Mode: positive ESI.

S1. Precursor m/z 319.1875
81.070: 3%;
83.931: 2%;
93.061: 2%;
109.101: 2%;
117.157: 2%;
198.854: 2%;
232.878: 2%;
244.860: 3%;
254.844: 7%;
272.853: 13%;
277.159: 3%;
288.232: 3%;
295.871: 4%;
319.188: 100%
Best ion formula, uncertain: C17H28NaO4+. This ion alone may not settle the call. Retention 5.4 min.

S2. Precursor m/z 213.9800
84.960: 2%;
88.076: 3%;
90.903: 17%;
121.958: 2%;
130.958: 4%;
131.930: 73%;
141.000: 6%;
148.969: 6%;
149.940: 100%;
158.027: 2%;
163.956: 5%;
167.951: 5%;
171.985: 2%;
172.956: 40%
Reads as inorganic or metal-containing ion. Confidence 0.80. Retention 5.3 min.

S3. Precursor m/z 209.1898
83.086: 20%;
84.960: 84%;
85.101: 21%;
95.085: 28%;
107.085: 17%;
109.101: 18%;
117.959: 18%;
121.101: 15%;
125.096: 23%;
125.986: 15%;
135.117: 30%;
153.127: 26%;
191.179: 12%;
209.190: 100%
Ion formula C14H25O+; adduct and structure open. Confidence 0.97. Retention 5.3 min.
Ranked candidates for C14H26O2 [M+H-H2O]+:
  2,4,7,9-Tetramethyl-5-decyne-4,7-diol, CC(C)CC(C)(O)C#CC(C)(O)CC(C)C: 30%
  other: 70%
Peaks:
  m/z 209.190 C14H25O+ precursor
  m/z 191.179 C14H23+ loss of H2O
  m/z 153.127 C10H17O+ loss of C4H8
  m/z 135.117 C10H15+ loss of C4H10O
  m/z 125.096 C8H13O+ loss of C6H12
  m/z 121.101 C9H13+ loss of C5H12O
  m/z 109.101 C8H13+
  m/z 107.085 C8H11+
  m/z 95.085 C7H11+
  m/z 85.101 C6H13+
  m/z 83.086 C6H11+

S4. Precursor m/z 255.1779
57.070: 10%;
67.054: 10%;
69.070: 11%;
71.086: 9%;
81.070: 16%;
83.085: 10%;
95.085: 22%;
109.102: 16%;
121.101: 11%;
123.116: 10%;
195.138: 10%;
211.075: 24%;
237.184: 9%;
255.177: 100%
Fragments with one fitting formula: 123.116 C9H15+, 121.101 C9H13+, 109.102 C8H13+, 95.085 C7H11+, 83.085 C6H11+, 81.070 C6H9+, 71.086 C5H11+, 69.070 C5H9+, 67.054 C5H7+, 57.070 C4H9+. No confident formula. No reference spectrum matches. Retention 5.4 min.

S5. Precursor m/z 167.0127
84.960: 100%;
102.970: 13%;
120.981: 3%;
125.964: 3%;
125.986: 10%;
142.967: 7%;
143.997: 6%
Reads as inorganic or metal-containing ion. Confidence 0.80. Retention 5.3 min.

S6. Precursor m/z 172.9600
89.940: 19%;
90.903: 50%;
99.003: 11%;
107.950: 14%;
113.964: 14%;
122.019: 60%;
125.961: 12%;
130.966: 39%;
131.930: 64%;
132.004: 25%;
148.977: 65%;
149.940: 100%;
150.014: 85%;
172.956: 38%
Reads as inorganic or metal-containing ion. Confidence 0.80. Retention 5.2 min.

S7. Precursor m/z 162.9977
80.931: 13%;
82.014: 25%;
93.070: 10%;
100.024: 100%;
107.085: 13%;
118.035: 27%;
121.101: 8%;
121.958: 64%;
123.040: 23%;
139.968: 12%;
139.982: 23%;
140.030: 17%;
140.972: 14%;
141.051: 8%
No confident formula. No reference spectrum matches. Retention 5.4 min.

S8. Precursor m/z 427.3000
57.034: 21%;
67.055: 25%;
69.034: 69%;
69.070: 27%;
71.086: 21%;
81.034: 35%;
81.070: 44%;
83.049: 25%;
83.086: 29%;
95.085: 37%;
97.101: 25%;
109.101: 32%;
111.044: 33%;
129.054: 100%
Fragments with one fitting formula: 129.054 C6H9O3+, 111.044 C6H7O2+, 109.101 C8H13+, 97.101 C7H13+, 95.085 C7H11+, 83.086 C6H11+, 83.049 C5H7O+, 81.070 C6H9+, 81.034 C5H5O+, 71.086 C5H11+, 69.070 C5H9+, 69.034 C4H5O+, 67.055 C5H7+, 57.034 C3H5O+. No confident formula. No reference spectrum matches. Retention 5.3 min.

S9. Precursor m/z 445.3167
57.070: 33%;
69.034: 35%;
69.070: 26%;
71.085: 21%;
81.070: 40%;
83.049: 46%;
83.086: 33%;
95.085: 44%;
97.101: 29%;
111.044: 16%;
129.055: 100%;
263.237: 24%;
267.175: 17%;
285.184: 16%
Best ion formula, uncertain: C24H45O7+. This ion alone may not settle the call. Confidence 0.69. Retention 5.3 min.
Peaks:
  m/z 263.237 C18H31O+
  m/z 129.055 C6H9O3+
  m/z 111.044 C6H7O2+
  m/z 97.101 C7H13+
  m/z 95.085 C7H11+
  m/z 83.086 C6H11+
  m/z 83.049 C5H7O+
  m/z 81.070 C6H9+
  m/z 71.085 C5H11+
  m/z 69.070 C5H9+
  m/z 69.034 C4H5O+
  m/z 57.070 C4H9+

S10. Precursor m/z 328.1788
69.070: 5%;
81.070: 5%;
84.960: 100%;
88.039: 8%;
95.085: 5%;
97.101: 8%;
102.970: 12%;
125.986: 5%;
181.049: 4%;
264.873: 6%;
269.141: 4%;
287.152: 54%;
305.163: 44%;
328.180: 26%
Fragments with one fitting formula: 97.101 C7H13+, 95.085 C7H11+, 88.039 C3H6NO2+, 81.070 C6H9+, 69.070 C5H9+. No confident formula. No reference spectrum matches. Retention 5.5 min.

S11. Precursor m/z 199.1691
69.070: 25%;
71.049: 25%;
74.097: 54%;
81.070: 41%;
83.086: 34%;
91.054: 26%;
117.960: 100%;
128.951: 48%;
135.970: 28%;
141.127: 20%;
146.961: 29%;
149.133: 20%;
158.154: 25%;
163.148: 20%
C12H23O2+; most likely C12H22O2 as [M+H]+. No structure assigned. Much of the strong signal is not assigned to this ion. Retention 5.4 min.

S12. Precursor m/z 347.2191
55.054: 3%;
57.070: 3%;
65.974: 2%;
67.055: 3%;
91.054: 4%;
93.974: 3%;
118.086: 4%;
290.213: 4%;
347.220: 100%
Ion formula C19H32NaO4+; adduct and structure open. This ion alone may not settle the call. Retention 5.4 min.

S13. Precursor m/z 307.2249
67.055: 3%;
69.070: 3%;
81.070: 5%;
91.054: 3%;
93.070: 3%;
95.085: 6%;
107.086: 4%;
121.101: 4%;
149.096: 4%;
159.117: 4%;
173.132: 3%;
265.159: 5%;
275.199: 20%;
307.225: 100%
Neutral losses: CH4O to 275.199. Fragments with one fitting formula: 173.132 C13H17+, 159.117 C12H15+, 121.101 C9H13+, 107.086 C8H11+, 95.085 C7H11+, 93.070 C7H9+, 91.054 C7H7+, 81.070 C6H9+, 69.070 C5H9+, 67.055 C5H7+. No confident formula. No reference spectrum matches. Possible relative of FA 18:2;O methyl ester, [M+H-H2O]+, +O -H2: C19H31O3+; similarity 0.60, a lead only. Retention 5.4 min.

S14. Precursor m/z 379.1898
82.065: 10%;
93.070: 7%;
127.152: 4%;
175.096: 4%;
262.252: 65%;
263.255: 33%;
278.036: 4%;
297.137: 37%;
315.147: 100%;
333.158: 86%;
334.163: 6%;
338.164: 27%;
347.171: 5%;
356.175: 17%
Fragments with one fitting formula: 93.070 C7H9+, 82.065 C5H8N+. No confident formula. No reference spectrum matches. Retention 5.3 min.

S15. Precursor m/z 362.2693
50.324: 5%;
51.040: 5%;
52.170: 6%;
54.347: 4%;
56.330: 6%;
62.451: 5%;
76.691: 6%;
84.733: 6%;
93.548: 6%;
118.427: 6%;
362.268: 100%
Ion formula C22H36NO3+; adduct and structure open. This scan alone may not settle the call. Retention 5.4 min.

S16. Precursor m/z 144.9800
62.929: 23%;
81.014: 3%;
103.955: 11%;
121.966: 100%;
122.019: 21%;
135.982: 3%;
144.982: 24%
Reads as inorganic or metal-containing ion. Confidence 0.80. Retention 5.3 min.

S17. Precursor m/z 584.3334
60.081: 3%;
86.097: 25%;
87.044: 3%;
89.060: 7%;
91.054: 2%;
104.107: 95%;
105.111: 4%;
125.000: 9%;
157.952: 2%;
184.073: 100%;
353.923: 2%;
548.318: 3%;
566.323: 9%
A weak lead: LPC 22:6;O, C30H50NO8P, [M+H]+. Confidence 0.58. Retention 5.2 min.
Peaks:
  m/z 566.323 C30H49NO7P+ loss of H2O
  m/z 184.073 C5H15NO4P+
  m/z 125.000 C2H6O4P+
  m/z 104.107 C5H14NO+
  m/z 86.097 C5H12N+

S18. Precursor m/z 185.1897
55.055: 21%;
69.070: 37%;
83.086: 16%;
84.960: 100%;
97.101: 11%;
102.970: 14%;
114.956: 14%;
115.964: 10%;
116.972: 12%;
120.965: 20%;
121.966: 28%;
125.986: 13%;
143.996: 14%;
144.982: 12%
Best ion formula, uncertain: C12H25O+. Much of the strong signal is not assigned to this ion. Retention 5.5 min.

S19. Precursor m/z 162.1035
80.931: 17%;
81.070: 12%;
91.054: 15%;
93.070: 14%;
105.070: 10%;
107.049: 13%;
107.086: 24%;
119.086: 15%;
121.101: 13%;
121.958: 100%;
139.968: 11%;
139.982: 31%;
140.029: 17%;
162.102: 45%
Fragments with one fitting formula: 121.101 C9H13+, 119.086 C9H11+, 107.086 C8H11+, 107.049 C7H7O+, 105.070 C8H9+, 93.070 C7H9+, 91.054 C7H7+, 81.070 C6H9+. No confident formula. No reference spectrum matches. Retention 5.4 min.

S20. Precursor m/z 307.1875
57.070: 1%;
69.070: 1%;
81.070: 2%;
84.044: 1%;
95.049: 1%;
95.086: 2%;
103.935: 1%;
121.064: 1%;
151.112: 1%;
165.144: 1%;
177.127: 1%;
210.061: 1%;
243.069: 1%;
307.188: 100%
Best ion formula, uncertain: C16H28NaO4+. This scan alone may not settle the call. Confidence 0.69. Retention 5.3 min.
Ranked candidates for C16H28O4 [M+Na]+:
  4-dodec-1-enoxy-4-oxobutanoic acid, CCCCCCCCCCC=COC(=O)CCC(=O)O: 10%
  1,4-dioxacyclooctadecane-5,18-dione, O=C1CCCCCCCCCCCCC(=O)OCCO1: 3%
  other: 87%
Peaks:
  m/z 307.188 C16H28NaO4+ precursor
  m/z 177.127 C12H17O+
  m/z 151.112 C10H15O+
  m/z 121.064 C8H9O+
  m/z 95.086 C7H11+
  m/z 95.049 C6H7O+
  m/z 81.070 C6H9+
  m/z 69.070 C5H9+
  m/z 57.070 C4H9+

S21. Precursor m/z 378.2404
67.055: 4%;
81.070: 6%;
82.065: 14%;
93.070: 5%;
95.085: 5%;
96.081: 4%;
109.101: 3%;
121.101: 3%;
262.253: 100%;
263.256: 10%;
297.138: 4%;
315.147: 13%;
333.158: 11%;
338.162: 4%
Best ion formula, uncertain: C18H37NO5P+. Retention 5.2 min.

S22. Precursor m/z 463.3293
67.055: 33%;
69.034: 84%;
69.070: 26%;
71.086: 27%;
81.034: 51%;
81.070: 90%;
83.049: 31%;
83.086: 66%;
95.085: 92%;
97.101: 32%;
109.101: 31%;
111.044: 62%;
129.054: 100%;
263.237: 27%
Fragments with one fitting formula: 111.044 C6H7O2+, 109.101 C8H13+, 97.101 C7H13+, 95.085 C7H11+, 83.086 C6H11+, 83.049 C5H7O+, 81.070 C6H9+, 81.034 C5H5O+, 71.086 C5H11+, 69.070 C5H9+, 69.034 C4H5O+, 67.055 C5H7+. No confident formula. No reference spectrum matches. Retention 5.4 min.

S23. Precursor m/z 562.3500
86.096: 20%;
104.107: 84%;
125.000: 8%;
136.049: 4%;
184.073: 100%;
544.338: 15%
Likely the lipid PC 20:2 (C28H52NO8P, [M+H]+). Confidence 0.83. Retention 5.4 min.
Peaks:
  m/z 544.338 C28H51NO7P+ loss of H2O
  m/z 184.073 C5H15NO4P+
  m/z 125.000 C2H6O4P+
  m/z 104.107 C5H14NO+
  m/z 86.096 C5H12N+

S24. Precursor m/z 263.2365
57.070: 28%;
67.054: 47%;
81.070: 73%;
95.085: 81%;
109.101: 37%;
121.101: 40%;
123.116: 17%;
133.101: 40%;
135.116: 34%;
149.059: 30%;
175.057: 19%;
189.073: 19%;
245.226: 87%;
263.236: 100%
Ion formula C18H31O+; adduct and structure open. Class: Fatty Acyls. Confidence 1.00. Retention 5.4 min.
Peaks:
  m/z 263.236 C18H31O+ precursor
  m/z 245.226 C18H29+ loss of H2O
  m/z 135.116 C10H15+
  m/z 133.101 C10H13+
  m/z 123.116 C9H15+
  m/z 121.101 C9H13+
  m/z 109.101 C8H13+
  m/z 95.085 C7H11+
  m/z 81.070 C6H9+
  m/z 67.054 C5H7+
  m/z 57.070 C4H9+

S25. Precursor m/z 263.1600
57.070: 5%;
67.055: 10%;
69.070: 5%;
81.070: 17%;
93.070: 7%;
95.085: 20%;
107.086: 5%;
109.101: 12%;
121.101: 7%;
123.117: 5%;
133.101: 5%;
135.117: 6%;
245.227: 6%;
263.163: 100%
Best ion formula, uncertain: C14H24NaO3+. Confidence 0.72. Retention 5.3 min.
Peaks:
  m/z 263.163 C14H24NaO3+ precursor
  m/z 135.117 C10H15+
  m/z 133.101 C10H13+
  m/z 123.117 C9H15+
  m/z 121.101 C9H13+
  m/z 109.101 C8H13+
  m/z 107.086 C8H11+
  m/z 95.085 C7H11+
  m/z 93.070 C7H9+
  m/z 81.070 C6H9+
  m/z 69.070 C5H9+
  m/z 67.055 C5H7+
  m/z 57.070 C4H9+

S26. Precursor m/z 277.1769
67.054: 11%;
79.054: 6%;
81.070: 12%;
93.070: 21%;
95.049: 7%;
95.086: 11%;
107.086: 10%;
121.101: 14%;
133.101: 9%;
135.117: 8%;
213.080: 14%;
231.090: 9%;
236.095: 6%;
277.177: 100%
Best ion formula, uncertain: C15H26NaO3+. Confidence 0.72. Retention 5.3 min.
Peaks:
  m/z 277.177 C15H26NaO3+ precursor
  m/z 135.117 C10H15+
  m/z 133.101 C10H13+
  m/z 121.101 C9H13+
  m/z 107.086 C8H11+
  m/z 95.086 C7H11+
  m/z 95.049 C6H7O+
  m/z 93.070 C7H9+
  m/z 81.070 C6H9+
  m/z 79.054 C6H7+
  m/z 67.054 C5H7+

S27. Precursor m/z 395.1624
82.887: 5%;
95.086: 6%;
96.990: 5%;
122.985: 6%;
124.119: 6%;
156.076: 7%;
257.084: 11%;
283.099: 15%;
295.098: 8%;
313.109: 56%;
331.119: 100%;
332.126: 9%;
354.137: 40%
Fragments with one fitting formula: 156.076 C6H10N3O2+, 95.086 C7H11+. Ranked ion formulas (unconfirmed): C21H24N4O2P+, score 0.14. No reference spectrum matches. Retention 5.3 min.

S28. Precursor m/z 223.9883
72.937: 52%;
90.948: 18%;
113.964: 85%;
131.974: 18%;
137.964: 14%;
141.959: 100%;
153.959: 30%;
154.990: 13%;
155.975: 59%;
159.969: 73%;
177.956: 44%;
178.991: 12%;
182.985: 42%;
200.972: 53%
Reads as inorganic or metal-containing ion. Confidence 0.80. Retention 5.2 min.

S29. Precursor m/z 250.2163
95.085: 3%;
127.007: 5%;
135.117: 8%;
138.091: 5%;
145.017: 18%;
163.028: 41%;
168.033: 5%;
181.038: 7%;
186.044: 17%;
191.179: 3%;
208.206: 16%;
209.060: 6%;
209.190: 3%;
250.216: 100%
Ion formula C16H28NO+; adduct and structure open. This ion alone may not settle the call. Retention 5.4 min.

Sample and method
Organism: Mus musculus
Instrument: Q Exactive
Treatment: control (no sleep deprivation)
Material: serum
Extract: methanol-water (4:1)
Health: healthy
Strain: C57BL/6N
Method: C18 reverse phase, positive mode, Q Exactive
Title: ONR Primary - plasma
Repository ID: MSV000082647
